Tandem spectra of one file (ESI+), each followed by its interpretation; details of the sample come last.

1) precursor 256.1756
# s [>50%]
89.0598 [C4H9O2+ from *CCOCCO],133.0860 [C6H13O3+ from *CCOCCOCCO],239.1491 [C10H23O6+ (NH3 lost)]
# w [<10%]
84.9599,90.0631,107.0704,140.0683,151.0966 [C6H15O4+ from *OCCOCCOCCO],177.1124 [C8H17O4+ from *CCOCCOCCOCCO],185.0481,195.1228,203.0584,215.0591,232.9283,233.0697,240.1528,250.9386
Annotation: [M+NH4]+ of C10H22O6, probably pentaethylene glycol, OCCOCCOCCOCCOCCO. Class: Organooxygen compounds. RT 0.6 min.
Chance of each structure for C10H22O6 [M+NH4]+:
- pentaethylene glycol, OCCOCCOCCOCCOCCO, p=90%
- not listed, p=10%

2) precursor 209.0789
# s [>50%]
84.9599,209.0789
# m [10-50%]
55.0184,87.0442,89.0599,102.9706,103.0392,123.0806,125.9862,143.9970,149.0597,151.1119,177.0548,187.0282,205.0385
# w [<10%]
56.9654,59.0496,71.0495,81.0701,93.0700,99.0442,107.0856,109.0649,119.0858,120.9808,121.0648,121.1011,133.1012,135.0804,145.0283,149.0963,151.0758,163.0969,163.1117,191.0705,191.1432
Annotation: Tentative composition C9H14NaO4+. This ion alone may not settle the call. RT 0.7 min.

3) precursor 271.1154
# s [>50%]
271.1154 [C11H20NaO6+ (precursor)]
# m [10-50%]
87.0443 [C4H7O2+],89.0599 [C4H9O2+],103.0391 [C4H7O3+],175.0966 [C8H15O4+ (C3H5NaO2 lost)]
# w [<10%]
56.9653,69.0338 [C4H5O+],69.0704 [C5H9+],81.0702 [C6H9+],84.9599,95.0856 [C7H11+],99.0443 [C5H7O2+],121.0859,131.0709 [C6H11O3+],133.0861 [C6H13O3+],133.1010 [C10H13+],174.9003,176.1007,192.9112,193.1065 [C8H17O5+ (C3H3NaO lost)],201.0236,201.0437,207.1229 [C9H19O5+ (C2HNaO lost)],210.9223,219.0543,220.9063,229.0155,229.0369,231.0314,238.9159,239.0889 [C10H16NaO5+ (CH4O lost)],247.0266,248.9011,249.0424,253.1058 [C11H18NaO5+ (H2O lost)],266.9103
Annotation: Ion C11H20NaO6+, likely [M+Na]+ of C11H20O6; structure open. This scan alone may not settle the call. RT 0.7 min.

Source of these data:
Organism: Homo sapiens
Mass spectrometer: Q Exactive
Run details: material: nasal cavity; clinical group: healthy; method: C18 positive ESI, Q Exactive; extract: ethanol-water (9:1)
Title: Amerindians UrbanizationGradient
Accession: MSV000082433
